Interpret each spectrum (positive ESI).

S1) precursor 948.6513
strong (>30%): 412.285 [C26H38NO3+] 488.298
medium (5-30%): 319.242 [C24H31+] 337.253 [C24H33O+] 413.282 430.294 489.299 504.262
weak (<5%): 431.297 448.306 470.289 505.265
Result: Likely glycocholic acid, CC(CCC(=O)NCC(=O)O)C1CCC2C3C(O)CC4CC(O)CCC4(C)C3CC(O)C12C or a close isomer (C26H43NO6, [2M+NH4]+). Another ion of the same compound would help confirm this. It comes off at 206 s.

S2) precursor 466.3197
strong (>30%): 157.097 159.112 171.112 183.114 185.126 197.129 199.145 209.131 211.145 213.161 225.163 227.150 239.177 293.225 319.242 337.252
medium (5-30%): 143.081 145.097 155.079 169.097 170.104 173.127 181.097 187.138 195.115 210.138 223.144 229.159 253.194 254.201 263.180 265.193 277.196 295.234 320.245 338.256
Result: [M+H]+ of C26H43NO6: glycocholic acid, CC(CCC(=O)NCC(=O)O)C1CCC2C3C(O)CC4CC(O)CCC4(C)C3CC(O)C12C, or an isomer much like it. Much of the strong signal is not assigned to this ion. It comes off at 208 s.

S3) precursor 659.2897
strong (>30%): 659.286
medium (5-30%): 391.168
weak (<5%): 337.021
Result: Ion C33H50NaO8P2+, likely [M+Na]+ of C33H50O8P2; structure open. Another ion of the same compound would help confirm this. It comes off at 385 s.

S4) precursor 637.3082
strong (>30%): 337.025 393.086 [C15H23O8P2+]
medium (5-30%): 239.046 338.026 394.088 469.117 [C21H27O8P2+ (C12H24 lost)] 525.179 [C25H35O8P2+ (C8H16 lost)] 526.183 581.243 [C29H43O8P2+ (C4H8 lost)]
weak (<5%): 147.113 260.993 582.247
Result: Ion C33H51O8P2+, likely [M+H]+ of C33H50O8P2; structure open. It comes off at 386 s.
Structure candidates for C33H50O8P2 [M+H]+, most likely first: CC(C)(C)c1ccc(OP2(=O)OCC3(CO2)COP(=O)(Oc2ccc(C(C)(C)C)cc2C(C)(C)C)OC3)c(C(C)(C)C)c1: 48% | none of these: 52%

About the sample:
Species: Pseudoalteromonas
MS platform: micrOTOF-Q II
Collection: INDICASAT Panama
Data set: Large Pseudoalteromonas v1
MassIVE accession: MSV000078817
